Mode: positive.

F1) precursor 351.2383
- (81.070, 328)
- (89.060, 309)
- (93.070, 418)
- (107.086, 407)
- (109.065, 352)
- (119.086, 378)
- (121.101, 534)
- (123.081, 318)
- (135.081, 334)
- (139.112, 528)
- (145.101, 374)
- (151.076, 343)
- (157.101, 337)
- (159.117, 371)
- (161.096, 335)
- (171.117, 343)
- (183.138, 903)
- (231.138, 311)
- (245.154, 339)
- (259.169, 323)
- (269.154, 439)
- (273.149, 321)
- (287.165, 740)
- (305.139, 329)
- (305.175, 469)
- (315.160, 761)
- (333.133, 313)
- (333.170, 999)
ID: Ion C17H35O7+, likely [M+H]+ of C17H34O7; structure open. Elutes at 399 s.
Fragment ions: 183.138 C11H19O2+; 171.117 C13H15+; 161.096 C11H13O+; 159.117 C12H15+; 157.101 C12H13+; 151.076 C9H11O2+; 145.101 C11H13+; 139.112 C9H15O+; 135.081 C9H11O+; 123.081 C8H11O+; 121.101 C9H13+; 119.086 C9H11+; 109.065 C7H9O+; 107.086 C8H11+; 93.070 C7H9+; 89.060 C4H9O2+; 81.070 C6H9+

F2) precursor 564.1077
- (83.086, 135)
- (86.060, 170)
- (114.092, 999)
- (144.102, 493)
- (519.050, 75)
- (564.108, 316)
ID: Low-mass fragments fit 144.102 C7H14NO2+, 114.092 C6H12NO+, 86.060 C4H8NO+, 83.086 C6H11+. Elutes at 390 s.

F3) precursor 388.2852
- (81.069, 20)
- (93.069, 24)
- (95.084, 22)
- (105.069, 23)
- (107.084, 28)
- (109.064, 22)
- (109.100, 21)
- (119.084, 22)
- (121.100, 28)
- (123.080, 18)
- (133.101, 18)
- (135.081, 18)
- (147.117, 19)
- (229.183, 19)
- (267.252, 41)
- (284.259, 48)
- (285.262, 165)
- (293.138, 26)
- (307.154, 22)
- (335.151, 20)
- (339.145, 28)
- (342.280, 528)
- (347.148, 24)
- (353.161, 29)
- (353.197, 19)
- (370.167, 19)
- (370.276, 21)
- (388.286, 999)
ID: Ion C24H38NO3+, likely [M+H]+ of C24H37NO3; structure open. Elutes at 412 s.
Fragment ions: 388.286 precursor; 342.280 C23H36NO+; 284.259 C17H34NO2+

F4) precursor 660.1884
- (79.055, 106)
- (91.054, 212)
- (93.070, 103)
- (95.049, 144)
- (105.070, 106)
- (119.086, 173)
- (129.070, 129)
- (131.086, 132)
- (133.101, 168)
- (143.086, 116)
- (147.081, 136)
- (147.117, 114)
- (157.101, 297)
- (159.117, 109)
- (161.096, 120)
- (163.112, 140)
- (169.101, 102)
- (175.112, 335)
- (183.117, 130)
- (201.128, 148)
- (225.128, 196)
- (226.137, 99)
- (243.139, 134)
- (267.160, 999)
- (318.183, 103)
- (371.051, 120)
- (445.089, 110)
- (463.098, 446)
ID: Low-mass fragments fit 169.101 C13H13+, 163.112 C11H15O+, 159.117 C12H15+, 157.101 C12H13+, 147.117 C11H15+, 143.086 C11H11+, 133.101 C10H13+, 131.086 C10H11+, 129.070 C10H9+, 119.086 C9H11+, 105.070 C8H9+, 95.049 C6H7O+, 93.070 C7H9+, 91.054 C7H7+, 79.055 C6H7+. Possible markers: 91.054 (benzyl or tropylium). Tentative formulas, best first: C38H30NO10+, score 0.21. Elutes at 428 s.

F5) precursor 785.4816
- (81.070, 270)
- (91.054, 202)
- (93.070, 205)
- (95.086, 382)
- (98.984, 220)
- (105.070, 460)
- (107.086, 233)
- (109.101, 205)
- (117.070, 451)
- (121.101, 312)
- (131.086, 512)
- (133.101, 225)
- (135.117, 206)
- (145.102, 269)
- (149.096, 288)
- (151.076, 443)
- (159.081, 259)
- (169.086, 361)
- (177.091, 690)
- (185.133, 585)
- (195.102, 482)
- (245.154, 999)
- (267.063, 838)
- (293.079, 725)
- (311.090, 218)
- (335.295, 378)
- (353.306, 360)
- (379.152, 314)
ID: Low-mass fragments fit 169.086 C9H13O3+, 151.076 C9H11O2+, 149.096 C10H13O+, 145.102 C11H13+, 135.117 C10H15+, 133.101 C10H13+, 131.086 C10H11+, 121.101 C9H13+, 117.070 C9H9+, 109.101 C8H13+, 107.086 C8H11+, 105.070 C8H9+, 95.086 C7H11+, 93.070 C7H9+, 91.054 C7H7+, 81.070 C6H9+. Possible markers: 91.054 (benzyl or tropylium). Elutes at 402 s.

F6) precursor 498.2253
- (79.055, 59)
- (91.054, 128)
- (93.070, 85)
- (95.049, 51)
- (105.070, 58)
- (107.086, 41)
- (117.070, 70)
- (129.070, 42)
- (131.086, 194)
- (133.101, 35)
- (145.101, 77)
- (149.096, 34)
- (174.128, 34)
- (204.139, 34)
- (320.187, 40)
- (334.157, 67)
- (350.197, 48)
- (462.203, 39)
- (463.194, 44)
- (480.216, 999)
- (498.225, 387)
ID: Mass differences fit H2O to 480.216. Low-mass fragments fit 145.101 C11H13+, 131.086 C10H11+, 117.070 C9H9+, 105.070 C8H9+, 95.049 C6H7O+, 93.070 C7H9+, 91.054 C7H7+, 79.055 C6H7+. Tentative formulas, best first: C29H33NNaO5+, score 0.16. Elutes at 404 s.

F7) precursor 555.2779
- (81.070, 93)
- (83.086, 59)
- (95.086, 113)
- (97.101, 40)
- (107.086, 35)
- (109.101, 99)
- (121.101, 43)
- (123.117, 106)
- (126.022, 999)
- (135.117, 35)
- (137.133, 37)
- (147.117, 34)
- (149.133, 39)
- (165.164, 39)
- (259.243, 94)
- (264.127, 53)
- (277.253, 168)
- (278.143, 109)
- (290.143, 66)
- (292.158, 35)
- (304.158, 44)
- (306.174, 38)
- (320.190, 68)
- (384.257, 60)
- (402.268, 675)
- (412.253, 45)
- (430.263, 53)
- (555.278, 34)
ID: Ion C24H47N2O8S2+, likely [M+H]+ of C24H46N2O8S2; structure open. Elutes at 434 s.
Fragment ions: 555.278 precursor; 430.263 C22H40NO5S+; 412.253 C22H38NO4S+; 402.268 C21H40NO4S+; 384.257 C21H38NO3S+; 320.190 C15H30NO4S+; 304.158 C14H26NO4S+; 290.143 C13H24NO4S+; 278.143 C12H24NO4S+; 277.253 C19H33O+; 264.127 C11H22NO4S+; 259.243 C19H31+; 126.022 C2H8NO3S+; 123.117 C9H15+; 121.101 C9H13+; 109.101 C8H13+; 97.101 C7H13+; 95.086 C7H11+; 83.086 C6H11+; 81.070 C6H9+

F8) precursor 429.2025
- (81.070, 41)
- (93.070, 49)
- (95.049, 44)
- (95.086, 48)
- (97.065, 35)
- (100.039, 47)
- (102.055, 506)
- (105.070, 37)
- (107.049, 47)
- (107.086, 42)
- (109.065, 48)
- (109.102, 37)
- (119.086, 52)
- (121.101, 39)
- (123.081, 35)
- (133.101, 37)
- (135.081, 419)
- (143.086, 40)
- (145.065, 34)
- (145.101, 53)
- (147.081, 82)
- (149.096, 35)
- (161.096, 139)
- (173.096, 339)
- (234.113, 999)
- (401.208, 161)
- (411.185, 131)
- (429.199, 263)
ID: Ion C23H29N2O6+, likely [M+H]+ of C23H28N2O6; structure open. Elutes at 440 s.
Fragment ions: 429.199 precursor; 401.208 C22H29N2O5+; 234.113 C13H16NO3+; 173.096 C12H13O+; 161.096 C11H13O+; 147.081 C10H11O+; 145.101 C11H13+; 135.081 C9H11O+; 119.086 C9H11+; 109.065 C7H9O+; 107.086 C8H11+; 107.049 C7H7O+; 102.055 C4H8NO2+; 100.039 C4H6NO2+; 95.086 C7H11+; 95.049 C6H7O+; 93.070 C7H9+; 81.070 C6H9+
Chance of each structure for C23H28N2O6 [M+H]+: CC(C)(c1ccc(OCC(O)CNC=O)cc1)c1ccc(OCC2CNC(=O)O2)cc1 (in silico) (15%); other (85%)

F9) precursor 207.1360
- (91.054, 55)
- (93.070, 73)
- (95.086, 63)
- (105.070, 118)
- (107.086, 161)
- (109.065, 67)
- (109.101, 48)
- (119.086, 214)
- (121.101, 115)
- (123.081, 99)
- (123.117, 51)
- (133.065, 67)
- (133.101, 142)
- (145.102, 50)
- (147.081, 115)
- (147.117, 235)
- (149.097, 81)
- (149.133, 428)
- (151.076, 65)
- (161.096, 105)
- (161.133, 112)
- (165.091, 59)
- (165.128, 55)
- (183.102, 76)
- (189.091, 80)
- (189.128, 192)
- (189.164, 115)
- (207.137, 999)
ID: Ion C11H20NaO2+, likely [M+Na]+ of C11H20O2; structure open. Another ion of the same compound would help confirm this. Elutes at 439 s.
Fragment ions: 207.137 precursor; 165.128 C11H17O+; 149.133 C11H17+; 147.117 C11H15+; 133.101 C10H13+; 123.117 C9H15+; 123.081 C8H11O+; 121.101 C9H13+; 119.086 C9H11+; 109.101 C8H13+; 109.065 C7H9O+; 107.086 C8H11+; 105.070 C8H9+; 95.086 C7H11+; 93.070 C7H9+; 91.054 C7H7+

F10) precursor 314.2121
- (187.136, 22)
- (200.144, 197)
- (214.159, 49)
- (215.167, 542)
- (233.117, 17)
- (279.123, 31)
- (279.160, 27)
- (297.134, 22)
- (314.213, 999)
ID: Ion C20H28NO2+, likely [M+H]+ of C20H27NO2; structure open. Elutes at 380 s.
Fragment ions: 314.213 precursor; 215.167 C15H21N+•; 214.159 C15H20N+; 200.144 C14H18N+

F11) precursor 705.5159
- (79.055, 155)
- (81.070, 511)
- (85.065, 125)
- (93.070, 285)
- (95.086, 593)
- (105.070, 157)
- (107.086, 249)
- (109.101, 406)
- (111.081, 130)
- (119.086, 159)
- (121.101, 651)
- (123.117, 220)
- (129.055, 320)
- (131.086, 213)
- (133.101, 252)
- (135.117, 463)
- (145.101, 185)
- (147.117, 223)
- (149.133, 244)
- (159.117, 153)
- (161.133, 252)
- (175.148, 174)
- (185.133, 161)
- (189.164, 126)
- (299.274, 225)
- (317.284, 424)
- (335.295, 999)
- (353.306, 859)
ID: Tentative formulas, best first: C38H73O11+, score 0.82. If right, neutral C38H72O11, [M+H]+. Assuming C38H73O11+: fragment formulas: 353.306 C22H41O3+, 335.295 C22H39O2+, 317.284 C22H37O+, 299.274 C22H35+, 189.164 C14H21+, 185.133 C14H17+, 175.148 C13H19+, 161.133 C12H17+, 159.117 C12H15+, 149.133 C11H17+, 147.117 C11H15+, 145.101 C11H13+, 135.117 C10H15+, 133.101 C10H13+, 131.086 C10H11+, 129.055 C6H9O3+, 123.117 C9H15+, 121.101 C9H13+, 119.086 C9H11+, 111.081 C7H11O+, 109.101 C8H13+, 107.086 C8H11+, 105.070 C8H9+, 95.086 C7H11+, 93.070 C7H9+, 85.065 C5H9O+, 81.070 C6H9+, 79.055 C6H7+. Elutes at 434 s.

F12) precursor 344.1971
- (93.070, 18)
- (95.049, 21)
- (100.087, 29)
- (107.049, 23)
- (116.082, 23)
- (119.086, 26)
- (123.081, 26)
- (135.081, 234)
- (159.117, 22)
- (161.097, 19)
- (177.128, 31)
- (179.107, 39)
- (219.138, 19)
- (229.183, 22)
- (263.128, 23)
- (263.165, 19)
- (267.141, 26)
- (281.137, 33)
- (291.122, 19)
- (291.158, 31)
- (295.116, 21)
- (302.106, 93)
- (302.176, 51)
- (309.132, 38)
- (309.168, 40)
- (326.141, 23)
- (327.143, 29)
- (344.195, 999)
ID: Low-mass fragments fit 159.117 C12H15+, 135.081 C9H11O+, 123.081 C8H11O+, 119.086 C9H11+, 116.082 C4H10N3O+, 107.049 C7H7O+, 100.087 C4H10N3+, 95.049 C6H7O+, 93.070 C7H9+. Elutes at 386 s.

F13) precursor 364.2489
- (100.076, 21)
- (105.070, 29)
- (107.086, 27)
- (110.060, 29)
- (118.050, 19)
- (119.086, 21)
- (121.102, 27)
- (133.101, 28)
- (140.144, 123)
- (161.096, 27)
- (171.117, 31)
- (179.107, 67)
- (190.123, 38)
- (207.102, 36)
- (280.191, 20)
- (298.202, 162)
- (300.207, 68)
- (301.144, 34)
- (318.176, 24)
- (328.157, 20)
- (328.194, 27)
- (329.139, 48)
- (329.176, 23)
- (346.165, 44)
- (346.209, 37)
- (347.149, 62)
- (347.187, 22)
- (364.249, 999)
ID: Best ion formula, uncertain: C21H34NO4+. Elutes at 371 s.
Fragment ions: 364.249 precursor; 298.202 C16H28NO4+; 280.191 C16H26NO3+; 207.102 C12H15O3+; 190.123 C12H16NO+; 179.107 C11H15O2+; 171.117 C13H15+; 161.096 C11H13O+; 140.144 C9H18N+; 133.101 C10H13+; 121.102 C9H13+; 119.086 C9H11+; 118.050 C4H8NO3+; 110.060 C6H8NO+; 107.086 C8H11+; 105.070 C8H9+; 100.076 C5H10NO+

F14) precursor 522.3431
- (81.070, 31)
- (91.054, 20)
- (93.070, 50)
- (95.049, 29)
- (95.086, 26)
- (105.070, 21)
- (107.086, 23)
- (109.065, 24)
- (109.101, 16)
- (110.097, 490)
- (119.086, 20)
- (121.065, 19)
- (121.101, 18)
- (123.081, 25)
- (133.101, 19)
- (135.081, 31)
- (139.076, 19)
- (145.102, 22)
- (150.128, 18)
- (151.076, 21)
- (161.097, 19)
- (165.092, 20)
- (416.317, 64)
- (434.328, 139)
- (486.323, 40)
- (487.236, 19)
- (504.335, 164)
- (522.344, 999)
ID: Ion C29H48NO7+, likely [M+H]+ of C29H47NO7; structure open. Elutes at 423 s.
Fragment ions: 522.344 precursor; 486.323 C29H44NO5+; 434.328 C26H44NO4+; 416.317 C26H42NO3+; 165.092 C10H13O2+; 151.076 C9H11O2+; 145.102 C11H13+; 135.081 C9H11O+; 123.081 C8H11O+; 119.086 C9H11+; 110.097 C7H12N+; 109.065 C7H9O+; 107.086 C8H11+; 105.070 C8H9+; 95.086 C7H11+; 95.049 C6H7O+; 93.070 C7H9+; 91.054 C7H7+; 81.070 C6H9+

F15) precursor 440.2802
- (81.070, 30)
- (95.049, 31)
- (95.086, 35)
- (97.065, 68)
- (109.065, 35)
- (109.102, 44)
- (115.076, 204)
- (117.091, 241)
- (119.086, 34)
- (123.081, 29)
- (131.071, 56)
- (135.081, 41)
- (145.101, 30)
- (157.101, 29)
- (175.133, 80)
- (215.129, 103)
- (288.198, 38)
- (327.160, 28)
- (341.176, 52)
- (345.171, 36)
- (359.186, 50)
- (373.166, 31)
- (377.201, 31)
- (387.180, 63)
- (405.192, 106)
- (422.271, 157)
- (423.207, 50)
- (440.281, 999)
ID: Best ion formula, uncertain: C27H38NO4+. Elutes at 429 s.
Fragment ions: 440.281 precursor; 341.176 C21H25O4+; 327.160 C20H23O4+; 215.129 C11H19O4+; 175.133 C9H19O3+; 157.101 C12H13+; 145.101 C11H13+; 135.081 C9H11O+; 131.071 C6H11O3+; 123.081 C8H11O+; 119.086 C9H11+; 117.091 C6H13O2+; 115.076 C6H11O2+; 109.102 C8H13+; 109.065 C7H9O+; 97.065 C6H9O+; 95.086 C7H11+; 95.049 C6H7O+; 81.070 C6H9+

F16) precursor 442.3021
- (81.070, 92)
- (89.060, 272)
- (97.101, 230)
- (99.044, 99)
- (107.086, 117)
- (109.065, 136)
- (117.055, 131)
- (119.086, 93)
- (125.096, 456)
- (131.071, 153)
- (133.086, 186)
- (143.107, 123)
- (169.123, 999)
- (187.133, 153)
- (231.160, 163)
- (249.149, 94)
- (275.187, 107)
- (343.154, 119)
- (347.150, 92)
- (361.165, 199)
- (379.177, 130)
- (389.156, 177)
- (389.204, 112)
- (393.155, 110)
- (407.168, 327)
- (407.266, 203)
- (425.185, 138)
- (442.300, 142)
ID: Ion C20H44NO9+, likely [M+NH4]+ of C20H40O9; structure open. This scan alone may not settle the call. Elutes at 372 s.
Fragment ions: 442.300 precursor; 407.266 C20H39O8+; 231.160 C12H23O4+; 187.133 C10H19O3+; 169.123 C10H17O2+; 143.107 C8H15O2+; 133.086 C6H13O3+; 131.071 C6H11O3+; 125.096 C8H13O+; 119.086 C9H11+; 117.055 C5H9O3+; 109.065 C7H9O+; 107.086 C8H11+; 99.044 C5H7O2+; 97.101 C7H13+; 89.060 C4H9O2+; 81.070 C6H9+

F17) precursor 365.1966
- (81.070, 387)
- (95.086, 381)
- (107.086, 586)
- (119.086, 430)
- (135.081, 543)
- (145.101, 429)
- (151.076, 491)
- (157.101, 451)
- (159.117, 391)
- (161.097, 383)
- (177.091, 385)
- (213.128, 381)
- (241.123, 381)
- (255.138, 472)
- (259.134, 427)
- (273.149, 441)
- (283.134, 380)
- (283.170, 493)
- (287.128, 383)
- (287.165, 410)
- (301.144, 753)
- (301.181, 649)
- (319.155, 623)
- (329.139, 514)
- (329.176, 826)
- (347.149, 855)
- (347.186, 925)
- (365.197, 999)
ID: Ion C20H29O6+, likely [M+H]+ of C20H28O6; structure open. Elutes at 380 s.
Fragment ions: 365.197 precursor; 347.186 C20H27O5+; 329.176 C20H25O4+; 319.155 C18H23O5+; 301.181 C19H25O3+; 301.144 C18H21O4+; 287.165 C18H23O3+; 287.128 C17H19O4+; 283.170 C19H23O2+; 283.134 C18H19O3+; 273.149 C17H21O3+; 259.134 C16H19O3+; 255.138 C17H19O2+; 213.128 C15H17O+; 177.091 C11H13O2+; 161.097 C11H13O+; 159.117 C12H15+; 157.101 C12H13+; 151.076 C9H11O2+; 145.101 C11H13+; 135.081 C9H11O+; 119.086 C9H11+; 107.086 C8H11+; 95.086 C7H11+; 81.070 C6H9+

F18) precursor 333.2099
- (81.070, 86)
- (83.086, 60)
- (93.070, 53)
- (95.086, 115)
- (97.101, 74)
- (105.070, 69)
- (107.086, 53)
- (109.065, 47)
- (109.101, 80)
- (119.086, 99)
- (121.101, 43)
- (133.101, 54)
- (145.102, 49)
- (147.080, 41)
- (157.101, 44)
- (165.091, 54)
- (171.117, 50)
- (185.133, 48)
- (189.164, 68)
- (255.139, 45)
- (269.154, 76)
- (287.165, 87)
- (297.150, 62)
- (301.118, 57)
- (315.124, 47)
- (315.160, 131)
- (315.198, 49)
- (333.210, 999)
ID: Best ion formula, uncertain: C16H30NO6+. What was isolated is the M+1 isotope of that ion. Elutes at 377 s.

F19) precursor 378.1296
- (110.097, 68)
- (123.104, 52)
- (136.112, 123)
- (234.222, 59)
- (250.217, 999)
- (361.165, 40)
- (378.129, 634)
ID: Low-mass fragments fit 136.112 C9H14N+, 110.097 C7H12N+. Elutes at 419 s.

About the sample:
Source given for the study: environmental samples
Acquired on: Q Exactive
Preparation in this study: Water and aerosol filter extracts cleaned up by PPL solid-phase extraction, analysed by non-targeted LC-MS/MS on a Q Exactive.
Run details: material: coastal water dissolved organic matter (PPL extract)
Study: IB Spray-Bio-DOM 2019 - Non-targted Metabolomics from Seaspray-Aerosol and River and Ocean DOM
